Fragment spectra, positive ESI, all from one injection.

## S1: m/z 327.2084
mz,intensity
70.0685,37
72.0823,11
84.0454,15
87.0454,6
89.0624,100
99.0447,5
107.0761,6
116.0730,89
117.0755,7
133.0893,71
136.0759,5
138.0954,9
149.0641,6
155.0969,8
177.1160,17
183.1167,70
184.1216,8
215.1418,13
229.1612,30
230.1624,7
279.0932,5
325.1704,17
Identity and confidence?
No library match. No confident formula. By mass alone: 87.0454 C4H7O2+, 84.0454 C4H6NO+, 72.0823 C4H10N+. Observed at 2.6 min.

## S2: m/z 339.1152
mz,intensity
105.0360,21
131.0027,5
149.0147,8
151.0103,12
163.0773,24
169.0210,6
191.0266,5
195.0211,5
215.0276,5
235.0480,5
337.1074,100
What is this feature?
[M+Na]+ of C18H18O5; best candidate, uncertain: Diethylene glycol dibenzoate, O=C(OCCOCCOC(=O)c1ccccc1)c1ccccc1. What was isolated is the M+2 isotope of that ion. Observed at 2.0 min.

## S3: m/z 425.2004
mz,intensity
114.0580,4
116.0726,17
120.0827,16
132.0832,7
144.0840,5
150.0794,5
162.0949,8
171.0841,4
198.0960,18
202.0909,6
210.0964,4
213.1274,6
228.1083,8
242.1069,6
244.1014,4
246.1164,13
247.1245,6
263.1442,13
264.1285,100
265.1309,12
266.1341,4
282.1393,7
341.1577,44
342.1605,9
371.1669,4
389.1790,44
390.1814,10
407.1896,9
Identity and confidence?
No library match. Formula candidates: C23H29N4O2S+, score 0.11. Losses from the precursor: 2 H2O to 389.1790, C6H10O5 to 263.1442. By mass alone: 116.0726 C5H10NO2+. Observed at 2.7 min.

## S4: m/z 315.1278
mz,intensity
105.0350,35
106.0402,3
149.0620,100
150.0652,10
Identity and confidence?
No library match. Formula candidates: C16H19N4OS+, score 0.41. Observed at 2.2 min.

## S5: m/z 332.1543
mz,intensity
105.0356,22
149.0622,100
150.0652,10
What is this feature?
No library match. No confident formula. Observed at 2.2 min.

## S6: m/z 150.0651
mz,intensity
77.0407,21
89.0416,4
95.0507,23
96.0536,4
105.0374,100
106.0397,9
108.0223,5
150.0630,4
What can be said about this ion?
Ion formula probably C7H8N3O+. A better scan would help confirm this. Much of the strong signal is not assigned to this ion. Observed at 2.3 min.

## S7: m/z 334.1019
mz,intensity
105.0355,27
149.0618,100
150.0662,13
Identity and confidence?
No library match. Formula candidates: C16H17FN3O2S+, score 0.16. Observed at 2.1 min.

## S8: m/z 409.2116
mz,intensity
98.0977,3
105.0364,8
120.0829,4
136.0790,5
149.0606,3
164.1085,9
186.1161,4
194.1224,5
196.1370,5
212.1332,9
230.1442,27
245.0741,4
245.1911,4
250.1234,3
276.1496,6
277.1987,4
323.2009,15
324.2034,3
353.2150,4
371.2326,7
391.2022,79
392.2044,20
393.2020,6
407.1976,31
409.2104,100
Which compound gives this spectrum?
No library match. Formula candidates: C16H33N4O6S+, score 0.08. Losses from the precursor: H2O to 391.2022. Observed at 2.7 min.

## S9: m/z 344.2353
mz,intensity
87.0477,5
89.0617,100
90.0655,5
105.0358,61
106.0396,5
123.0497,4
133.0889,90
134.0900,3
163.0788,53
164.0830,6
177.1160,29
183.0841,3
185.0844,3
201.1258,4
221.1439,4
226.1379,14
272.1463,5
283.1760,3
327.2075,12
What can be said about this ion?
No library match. No confident formula. Losses from the precursor: NH3 to 327.2075. By mass alone: 89.0617 C4H9O2+. Commonly read as 89.0617 (polyethylene glycol unit), though other structures fit. Observed at 2.6 min.

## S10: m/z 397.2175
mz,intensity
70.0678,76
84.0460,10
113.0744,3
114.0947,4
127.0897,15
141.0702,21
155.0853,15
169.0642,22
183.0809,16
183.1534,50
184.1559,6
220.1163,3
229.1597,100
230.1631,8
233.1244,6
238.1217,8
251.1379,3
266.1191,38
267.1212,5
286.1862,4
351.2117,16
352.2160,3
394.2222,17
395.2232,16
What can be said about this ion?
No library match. No confident formula. Losses from the precursor: CH2O2 to 351.2117. By mass alone: 84.0460 C4H6NO+. Observed at 2.9 min.

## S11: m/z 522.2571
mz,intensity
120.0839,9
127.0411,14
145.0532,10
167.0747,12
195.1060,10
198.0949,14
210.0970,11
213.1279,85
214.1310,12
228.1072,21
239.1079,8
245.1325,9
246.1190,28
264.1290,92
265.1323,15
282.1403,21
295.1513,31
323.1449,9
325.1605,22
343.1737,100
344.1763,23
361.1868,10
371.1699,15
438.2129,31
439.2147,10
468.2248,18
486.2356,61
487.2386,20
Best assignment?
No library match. Formula candidates: C27H40NO7S+, score 0.09. Losses from the precursor: 2 H2O to 486.2356, 3 H2O to 468.2248. Observed at 3.0 min.

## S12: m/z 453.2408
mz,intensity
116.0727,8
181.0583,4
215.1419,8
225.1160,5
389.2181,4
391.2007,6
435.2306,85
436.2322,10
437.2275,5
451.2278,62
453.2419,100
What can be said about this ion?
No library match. Formula candidates: C26H33N2O5+, score 0.57; C19H37N2O10+, score 0.08. Top candidate: [M+H]+ of C26H32N2O5. If C26H33N2O5+: fragment formulas: 435.2306 C26H31N2O4+, 391.2007 C24H27N2O3+, 116.0727 C5H10NO2+. Losses from the precursor: H2O to 435.2306. Observed at 2.9 min.

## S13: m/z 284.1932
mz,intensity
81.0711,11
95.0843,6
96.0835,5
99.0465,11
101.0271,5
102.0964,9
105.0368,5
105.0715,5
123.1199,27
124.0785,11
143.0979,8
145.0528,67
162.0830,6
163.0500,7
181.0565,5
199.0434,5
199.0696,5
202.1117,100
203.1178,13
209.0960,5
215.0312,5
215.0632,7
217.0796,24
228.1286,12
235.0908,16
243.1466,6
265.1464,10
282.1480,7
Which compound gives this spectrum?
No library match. No confident formula. Losses from the precursor: C4H8 to 228.1286. By mass alone: 81.0711 C6H9+. Observed at 3.1 min.

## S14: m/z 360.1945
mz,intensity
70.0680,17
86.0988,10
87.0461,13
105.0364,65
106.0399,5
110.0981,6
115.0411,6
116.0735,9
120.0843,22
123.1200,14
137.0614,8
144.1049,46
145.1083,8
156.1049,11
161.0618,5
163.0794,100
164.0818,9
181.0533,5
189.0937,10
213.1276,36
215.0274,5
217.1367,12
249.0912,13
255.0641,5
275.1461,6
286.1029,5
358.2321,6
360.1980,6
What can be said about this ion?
Ion formula probably C19H26N3O4+. A better scan would help confirm this. Much of the strong signal is not assigned to this ion. Observed at 2.9 min.

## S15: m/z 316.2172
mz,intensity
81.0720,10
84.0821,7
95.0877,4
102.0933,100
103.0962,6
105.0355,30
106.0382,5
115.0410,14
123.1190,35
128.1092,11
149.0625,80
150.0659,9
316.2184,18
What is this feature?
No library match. No confident formula. By mass alone: 102.0933 C5H12NO+, 84.0821 C5H10N+. Observed at 2.3 min.

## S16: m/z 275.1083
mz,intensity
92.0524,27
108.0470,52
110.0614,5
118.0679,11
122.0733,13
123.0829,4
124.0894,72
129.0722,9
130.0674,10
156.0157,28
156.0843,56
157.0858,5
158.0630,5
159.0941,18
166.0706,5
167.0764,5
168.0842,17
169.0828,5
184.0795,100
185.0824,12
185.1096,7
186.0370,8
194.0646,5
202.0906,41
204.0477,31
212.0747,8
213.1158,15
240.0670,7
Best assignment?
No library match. Formula candidates: C11H19N2O4S+, score 0.33. Observed at 2.7 min.

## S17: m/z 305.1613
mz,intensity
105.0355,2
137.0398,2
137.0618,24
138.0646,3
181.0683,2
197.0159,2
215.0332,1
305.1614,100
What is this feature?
Likely Hexaethylene glycol, OCCOCCOCCOCCOCCOCCO (C12H26O7, [M+Na]+). This ion alone may not settle the call. Observed at 2.1 min.
Peak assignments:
105.0355 = C7H5O+
137.0618 = C8H9O2+ (C4H17NaO5 lost)

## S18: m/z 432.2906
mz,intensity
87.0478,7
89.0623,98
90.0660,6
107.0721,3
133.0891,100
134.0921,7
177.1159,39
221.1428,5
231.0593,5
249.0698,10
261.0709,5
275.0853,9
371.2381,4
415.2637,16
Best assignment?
Ion formula probably C24H38N3O4+. A better scan would help confirm this. Observed at 3.0 min.
Peak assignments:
371.2381 = C22H31N2O3+ (C2H7NO lost)
415.2637 = C24H35N2O4+ (NH3 lost)

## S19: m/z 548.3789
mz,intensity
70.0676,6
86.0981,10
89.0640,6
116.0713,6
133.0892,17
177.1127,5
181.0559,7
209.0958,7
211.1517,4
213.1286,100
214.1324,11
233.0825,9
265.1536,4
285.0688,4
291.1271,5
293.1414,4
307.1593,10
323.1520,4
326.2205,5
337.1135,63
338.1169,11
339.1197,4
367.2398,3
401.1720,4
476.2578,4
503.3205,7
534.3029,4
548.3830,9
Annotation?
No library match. No confident formula. By mass alone: 116.0713 C5H10NO2+, 86.0981 C5H12N+. Observed at 3.2 min.

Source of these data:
Sample origin: Homo sapiens
Acquired on: maXis
Preparation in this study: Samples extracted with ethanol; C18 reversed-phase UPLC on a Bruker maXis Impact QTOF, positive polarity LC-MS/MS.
Clinical group: healthy late preterm infant
Method: C18 RP-UPLC maXis Impact positive mode
Material: feces
Keywords: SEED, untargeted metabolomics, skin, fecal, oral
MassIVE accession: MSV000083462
